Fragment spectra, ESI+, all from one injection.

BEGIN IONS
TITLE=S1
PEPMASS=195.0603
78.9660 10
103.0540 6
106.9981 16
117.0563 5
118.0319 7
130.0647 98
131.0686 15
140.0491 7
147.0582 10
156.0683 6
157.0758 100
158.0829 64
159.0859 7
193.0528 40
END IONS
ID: By mass alone: 103.0540 C8H7+. Formula: undetermined. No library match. Retention time: 4.1 min.

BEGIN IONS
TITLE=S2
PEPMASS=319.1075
245.1092 6
273.1025 100 C18H13N2O+ (CH2O2 lost)
274.1065 16
301.0961 7 C19H13N2O2+ (H2O lost)
319.1086 67 C19H15N2O3+ (precursor)
END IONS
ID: C19H15N2O3+; most likely C19H14N2O3 as [M+H]+. No structure assigned. Confidence 0.78. Retention time: 5.2 min.

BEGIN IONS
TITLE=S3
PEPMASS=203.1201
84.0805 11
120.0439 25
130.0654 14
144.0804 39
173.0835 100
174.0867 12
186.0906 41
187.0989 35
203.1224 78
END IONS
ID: By mass alone: 130.0654 C9H8N+, 84.0805 C5H10N+. Formula: undetermined. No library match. Retention time: 5.2 min.

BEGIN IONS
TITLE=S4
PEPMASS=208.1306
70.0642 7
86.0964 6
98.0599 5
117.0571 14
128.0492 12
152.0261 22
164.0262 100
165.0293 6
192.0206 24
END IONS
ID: By mass alone: 86.0964 C5H12N+, 70.0642 C4H8N+. Formula: undetermined. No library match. Retention time: 5.4 min.

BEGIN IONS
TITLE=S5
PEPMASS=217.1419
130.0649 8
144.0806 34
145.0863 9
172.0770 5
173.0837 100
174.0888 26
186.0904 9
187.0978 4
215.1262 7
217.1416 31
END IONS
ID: Tentatively 2-butyl-3-methyl-1H-quinolin-4-one, CCCCc1[nH]c2ccccc2c(=O)c1C (C14H17NO, [M+H]+). Likely class: Quinolines and derivatives. What was isolated is the M+1 isotope of that ion. Confidence 0.62. Retention time: 5.9 min.

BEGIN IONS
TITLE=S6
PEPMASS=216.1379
130.0647 6 C9H8N+ (C5H10O lost)
144.0805 25 C10H10N+ (C4H8O lost)
145.0868 6
159.0674 5
172.0758 4 C11H10NO+ (C3H8 lost)
173.0832 82 C11H11NO+•
174.0893 19
186.0912 4 C12H12NO+ (C2H6 lost)
214.1225 4
216.1381 100 C14H18NO+ (precursor)
END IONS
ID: Tentatively 2-butyl-3-methyl-1H-quinolin-4-one, CCCCc1[nH]c2ccccc2c(=O)c1C (C14H17NO, [M+H]+). Likely class: Quinolines and derivatives. Confidence 0.70. Retention time: 5.9 min.
Structure candidates for C14H17NO [M+H]+, most likely first: 2-butyl-3-methyl-1H-quinolin-4-one, CCCCc1[nH]c2ccccc2c(=O)c1C 70%; something else 30%

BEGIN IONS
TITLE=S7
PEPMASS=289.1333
74.0594 4 C3H8NO+
102.0547 5
120.0653 9
144.0444 4 C9H6NO+
144.0799 2 C10H10N+
245.1069 10 C17H13N2+ (C2H4O lost)
246.1147 13 C17H14N2+•
247.1180 3
261.1000 2
272.1848 3
273.1026 3 C18H13N2O+ (CH4 lost)
274.1103 24 C18H14N2O+•
275.1132 6
289.1337 100 C19H17N2O+ (precursor)
END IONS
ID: C19H17N2O+; most likely C19H16N2O as [M+H]+. No structure assigned. Confidence 0.77. Retention time: 6.3 min.

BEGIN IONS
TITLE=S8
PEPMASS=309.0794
130.0648 3 C9H8N+
245.1078 8 C17H13N2+ (CHClO lost)
246.1144 8 C17H14N2+•
256.0982 4 C18H12N2+•
273.1014 3 C18H13N2O+ (HCl lost)
274.1098 12 C18H14N2O+•
309.0790 100 C18H14ClN2O+ (precursor)
END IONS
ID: C18H14ClN2O+; most likely C18H13ClN2O as [M+H]+. No structure assigned. Confidence 0.86. Retention time: 6.5 min.
Structure candidates for C18H13ClN2O [M+H]+, most likely first: 5-chloro-3-[(1-methylindol-3-yl)methylidene]-1H-indol-2-one, Cn1cc(C=C2C(=O)Nc3ccc(Cl)cc32)c2ccccc21 6%; Cc1cc(Cl)c2cc(C=C3C(=O)Nc4ccccc43)[nH]c2c1 6%; 6-chloro-3-[(1-methylindol-3-yl)methylidene]-1H-indol-2-one, Cn1cc(C=C2C(=O)Nc3cc(Cl)ccc32)c2ccccc21 3%; something else 85%

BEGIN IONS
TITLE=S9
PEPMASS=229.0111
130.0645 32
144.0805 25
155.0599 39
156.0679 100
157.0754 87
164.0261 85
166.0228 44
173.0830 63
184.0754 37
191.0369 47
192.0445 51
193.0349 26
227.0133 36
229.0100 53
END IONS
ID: Precursor loses HCl to 193.0349. Formula: undetermined. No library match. Retention time: 6.7 min.

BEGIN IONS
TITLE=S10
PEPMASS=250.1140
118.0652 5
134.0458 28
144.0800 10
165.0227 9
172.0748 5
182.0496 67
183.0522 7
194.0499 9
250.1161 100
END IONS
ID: Formula: undetermined. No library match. Retention time: 6.7 min.

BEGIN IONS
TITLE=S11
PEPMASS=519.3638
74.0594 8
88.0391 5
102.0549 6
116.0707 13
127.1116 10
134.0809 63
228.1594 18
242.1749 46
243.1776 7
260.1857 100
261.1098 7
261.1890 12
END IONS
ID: Possibly a dimer of the ion at 260.1857. By mass alone: 134.0809 C5H12NO3+, 116.0707 C5H10NO2+, 102.0549 C4H8NO2+, 74.0594 C3H8NO+. Formula: undetermined. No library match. Retention time: 6.9 min.

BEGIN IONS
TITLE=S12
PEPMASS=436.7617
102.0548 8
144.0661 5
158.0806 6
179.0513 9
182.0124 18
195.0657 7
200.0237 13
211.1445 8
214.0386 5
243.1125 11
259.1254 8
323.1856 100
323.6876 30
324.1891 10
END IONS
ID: By mass alone: 144.0661 C6H10NO3+, 102.0548 C4H8NO2+. Formula: undetermined. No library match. Retention time: 7.1 min.

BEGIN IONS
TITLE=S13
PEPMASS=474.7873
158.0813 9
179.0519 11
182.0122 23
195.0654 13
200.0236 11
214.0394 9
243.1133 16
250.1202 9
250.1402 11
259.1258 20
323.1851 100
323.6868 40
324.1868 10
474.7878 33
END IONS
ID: By mass alone: 158.0813 C7H12NO3+. Formula: undetermined. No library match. Retention time: 7.1 min.

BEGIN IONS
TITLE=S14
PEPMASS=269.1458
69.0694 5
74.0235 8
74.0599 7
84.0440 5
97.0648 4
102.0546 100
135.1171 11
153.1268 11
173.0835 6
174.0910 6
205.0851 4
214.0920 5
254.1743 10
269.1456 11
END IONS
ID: By mass alone: 102.0546 C4H8NO2+, 74.0599 C3H8NO+, 74.0235 C2H4NO2+. Formula: undetermined. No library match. Retention time: 7.2 min.

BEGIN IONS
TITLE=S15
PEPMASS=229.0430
86.0055 23 C3H4NS+
116.0492 10 C8H6N+ (*c1c[nH]c2ccccc12)
144.0442 100 C9H6NO+ (*C(=O)c1c[nH]c2ccccc12)
144.0803 13
145.0476 9
173.0835 69
174.0879 8
184.0758 13
186.0913 6
212.1067 7
229.0432 15 C12H9N2OS+ (precursor)
END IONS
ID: Likely Indothiazinone, O=C(c1nccs1)c1c[nH]c2ccccc12 (C12H8N2OS, [M+H]+). Likely class: Indoles and derivatives. This scan alone may not settle the call. Confidence 0.76. Retention time: 7.5 min.
Structure candidates for C12H8N2OS [M+H]+, most likely first: Indothiazinone, O=C(c1nccs1)c1c[nH]c2ccccc12 76%; something else 24%

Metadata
Species: Burkholderia
Instrument: impact
Sample metadata: extract: ethyl acetate; time: 48 h; strain: Burkholderia ambifaria H14274; medium: LB
Dataset: Burkholderia trimethoprim LB
MassIVE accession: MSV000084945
